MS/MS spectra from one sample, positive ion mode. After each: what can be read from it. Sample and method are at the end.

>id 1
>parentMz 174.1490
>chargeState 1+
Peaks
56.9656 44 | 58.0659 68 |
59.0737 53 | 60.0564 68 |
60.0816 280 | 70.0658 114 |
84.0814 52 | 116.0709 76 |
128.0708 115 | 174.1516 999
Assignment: Low-mass fragments fit 116.0709 C5H10NO2+, 84.0814 C5H10N+, 70.0658 C4H8N+, 60.0816 C3H10N+, 58.0659 C3H8N+. Commonly read as 84.0814 (lysine or pipecolate immonium), 70.0658 (proline immonium), though other structures fit. RT 0.4 min.

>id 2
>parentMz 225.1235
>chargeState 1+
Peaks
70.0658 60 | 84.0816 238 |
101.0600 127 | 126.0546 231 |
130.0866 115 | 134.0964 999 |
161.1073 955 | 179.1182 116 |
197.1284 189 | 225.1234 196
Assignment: [M+H]+ of C11H16N2O3; best candidate, uncertain: 2-amino-6-(2-formylpyrrol-1-yl)hexanoic acid, NC(CCCCn1cccc1C=O)C(=O)O. Class: Carboxylic acids and derivatives. Confidence 0.52. RT 1.3 min.
Chance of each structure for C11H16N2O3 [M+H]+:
- 0.52 2-amino-6-(2-formylpyrrol-1-yl)hexanoic acid, NC(CCCCn1cccc1C=O)C(=O)O
- 0.48 something else
Peak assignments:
- m/z 70.0658 C4H8N+
- m/z 84.0816 C5H10N+
- m/z 101.0600 C5H9O2+
- m/z 126.0546 C6H8NO2+
- m/z 130.0866 C6H12NO2+
- m/z 134.0964 C9H12N+
- m/z 161.1073 C10H13N2+
- m/z 179.1182 C10H15N2O+
- m/z 197.1284 C10H17N2O2+
- m/z 225.1234 C11H17N2O3+ (precursor)

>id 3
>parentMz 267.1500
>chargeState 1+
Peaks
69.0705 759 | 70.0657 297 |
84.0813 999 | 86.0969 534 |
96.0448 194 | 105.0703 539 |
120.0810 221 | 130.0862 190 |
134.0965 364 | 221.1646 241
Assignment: Low-mass fragments fit 134.0965 C9H12N+, 120.0810 C8H10N+, 105.0703 C8H9+, 96.0448 C5H6NO+, 86.0969 C5H12N+, 84.0813 C5H10N+, 70.0657 C4H8N+, 69.0705 C5H9+. Commonly read as 120.0810 (phenylalanine immonium), 86.0969 (leucine or isoleucine immonium), 84.0813 (lysine or pipecolate immonium), though other structures fit. Candidate ion formulas, none certain: C17H19N2O+ 0.08. RT 0.6 min.

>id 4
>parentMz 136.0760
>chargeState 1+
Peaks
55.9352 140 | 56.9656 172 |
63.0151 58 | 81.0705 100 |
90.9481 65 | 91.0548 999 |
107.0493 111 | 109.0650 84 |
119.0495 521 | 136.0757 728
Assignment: Ion formula C8H10NO+; adduct and structure open. This scan alone may not settle the call. Confidence 0.97. RT 1.0 min.
Peak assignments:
- m/z 81.0705 C6H9+
- m/z 91.0548 C7H7+
- m/z 107.0493 C7H7O+
- m/z 109.0650 C7H9O+
- m/z 119.0495 C8H7O+
- m/z 136.0757 C8H10NO+ (precursor)

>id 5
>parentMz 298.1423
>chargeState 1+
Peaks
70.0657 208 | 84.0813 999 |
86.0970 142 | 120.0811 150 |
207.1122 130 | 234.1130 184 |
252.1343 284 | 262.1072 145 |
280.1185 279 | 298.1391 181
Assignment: Low-mass fragments fit 120.0811 C8H10N+, 86.0970 C5H12N+, 84.0813 C5H10N+, 70.0657 C4H8N+. Commonly read as 120.0811 (phenylalanine immonium), 84.0813 (lysine or pipecolate immonium), 70.0657 (proline immonium), though other structures fit. Candidate ion formulas, none certain: C18H20NO3+ 0.45. RT 0.7 min.

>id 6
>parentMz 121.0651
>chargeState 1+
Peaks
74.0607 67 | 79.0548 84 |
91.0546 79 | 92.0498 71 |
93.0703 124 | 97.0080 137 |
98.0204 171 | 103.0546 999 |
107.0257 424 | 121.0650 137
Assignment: Tentative composition C8H9O+. May be an in-source fragment. Confidence 0.84. RT 2.5 min.
Peak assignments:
- m/z 79.0548 C6H7+
- m/z 91.0546 C7H7+
- m/z 93.0703 C7H9+
- m/z 103.0546 C8H7+
- m/z 121.0650 C8H9O+ (precursor)

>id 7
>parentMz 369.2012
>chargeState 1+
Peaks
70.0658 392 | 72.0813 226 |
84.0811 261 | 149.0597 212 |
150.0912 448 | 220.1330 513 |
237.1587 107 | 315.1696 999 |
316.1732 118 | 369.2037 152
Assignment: Neutral losses: 3 H2O to 315.1696, C5H8O4 to 237.1587. Candidate ion formulas, none certain: C18H29N2O6+ 0.69. The first would be C18H28N2O6 as [M+H]+. Assuming C18H29N2O6+: fragment formulas: 315.1696 C18H23N2O3+, 220.1330 C13H18NO2+, 150.0912 C9H12NO+, 149.0597 C9H9O2+, 84.0811 C5H10N+, 72.0813 C4H10N+, 70.0658 C4H8N+. RT 0.8 min.

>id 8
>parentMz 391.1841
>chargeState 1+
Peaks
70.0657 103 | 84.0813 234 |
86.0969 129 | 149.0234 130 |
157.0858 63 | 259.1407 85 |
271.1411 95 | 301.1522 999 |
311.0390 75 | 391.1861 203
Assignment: Low-mass fragments fit 86.0969 C5H12N+, 84.0813 C5H10N+, 70.0657 C4H8N+. Commonly read as 84.0813 (lysine or pipecolate immonium), though other structures fit. RT 0.9 min.

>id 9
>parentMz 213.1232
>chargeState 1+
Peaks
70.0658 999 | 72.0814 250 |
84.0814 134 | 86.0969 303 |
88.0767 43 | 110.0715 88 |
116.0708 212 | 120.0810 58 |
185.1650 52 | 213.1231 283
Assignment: [M+H]+ of C10H16N2O3; a weak lead is Pro-Pro, O=C(O)C1CCCN1C(=O)C1CCCN1 or something close to it. Confidence 0.52. RT 2.5 min.
Chance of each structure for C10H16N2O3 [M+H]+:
- 0.52 Pro-Pro, O=C(O)C1CCCN1C(=O)C1CCCN1
- 0.48 something else
Peak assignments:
- m/z 70.0658 C4H8N+
- m/z 72.0814 C4H10N+
- m/z 84.0814 C5H10N+
- m/z 86.0969 C5H12N+
- m/z 88.0767 C4H10NO+
- m/z 116.0708 C5H10NO2+
- m/z 120.0810 C8H10N+
- m/z 213.1231 C10H17N2O3+ (precursor)

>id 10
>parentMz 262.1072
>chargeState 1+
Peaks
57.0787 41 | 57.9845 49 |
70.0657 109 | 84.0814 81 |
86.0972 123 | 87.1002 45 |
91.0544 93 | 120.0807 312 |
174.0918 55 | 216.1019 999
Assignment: C14H16NO4+; most likely C14H15NO4 as [M+H]+. No structure assigned. This scan alone may not settle the call. Confidence 0.89. RT 3.5 min.
Peak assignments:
- m/z 70.0657 C4H8N+
- m/z 84.0814 C5H10N+
- m/z 91.0544 C7H7+
- m/z 120.0807 C8H10N+
- m/z 174.0918 C11H12NO+
- m/z 216.1019 C13H14NO2+

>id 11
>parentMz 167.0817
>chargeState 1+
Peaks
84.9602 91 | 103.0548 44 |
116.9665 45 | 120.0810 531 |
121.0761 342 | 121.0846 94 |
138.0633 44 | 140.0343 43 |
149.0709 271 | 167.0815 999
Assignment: Tentative composition C8H11N2O2+. This spectrum alone may not be enough to confirm it. RT 1.3 min.

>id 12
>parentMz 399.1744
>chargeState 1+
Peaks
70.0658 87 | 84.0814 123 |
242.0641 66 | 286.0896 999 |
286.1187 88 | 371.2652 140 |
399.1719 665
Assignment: Low-mass fragments fit 84.0814 C5H10N+, 70.0658 C4H8N+. RT 1.6 min.

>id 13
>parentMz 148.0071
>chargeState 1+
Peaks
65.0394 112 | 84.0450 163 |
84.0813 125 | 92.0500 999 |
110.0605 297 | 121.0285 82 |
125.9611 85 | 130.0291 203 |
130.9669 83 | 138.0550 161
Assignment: Low-mass fragments fit 84.0450 C4H6NO+. Commonly read as 84.0450 (glutamate or glutamine fragment), though other structures fit. RT 1.6 min.

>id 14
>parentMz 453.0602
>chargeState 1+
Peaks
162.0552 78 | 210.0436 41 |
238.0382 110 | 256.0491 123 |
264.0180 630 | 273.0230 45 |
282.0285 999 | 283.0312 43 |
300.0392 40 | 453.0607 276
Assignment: Candidate ion formulas, none certain: C18H17N2O10S+ 0.39. RT 1.5 min.

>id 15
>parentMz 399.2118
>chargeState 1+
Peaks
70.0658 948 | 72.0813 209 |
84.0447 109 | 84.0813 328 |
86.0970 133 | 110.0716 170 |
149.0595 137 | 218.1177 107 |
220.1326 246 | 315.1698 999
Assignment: Tentative composition C19H31N2O7+. Confidence 0.54. RT 0.7 min.
Peak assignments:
- m/z 70.0658 C4H8N+
- m/z 72.0813 C4H10N+
- m/z 84.0447 C4H6NO+
- m/z 84.0813 C5H10N+
- m/z 86.0970 C5H12N+
- m/z 149.0595 C9H9O2+
- m/z 218.1177 C13H16NO2+
- m/z 220.1326 C13H18NO2+
- m/z 315.1698 C18H23N2O3+

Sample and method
Sample origin: Rattus norvegicus
MS platform: Q Exactive
Preparation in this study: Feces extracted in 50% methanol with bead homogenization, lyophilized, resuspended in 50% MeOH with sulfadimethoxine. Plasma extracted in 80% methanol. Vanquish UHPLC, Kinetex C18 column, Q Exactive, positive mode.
Treatment: control diet
Method: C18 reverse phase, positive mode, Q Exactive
Time: time point 1
Material: feces
Extract: methanol-water methanol-water (1:1)
Latitude and longitude as deposited: 42.06 N, 87.67 W
Strain: Sprague Dawley
Title: ONR Primary - Stool and Plasma
Keywords: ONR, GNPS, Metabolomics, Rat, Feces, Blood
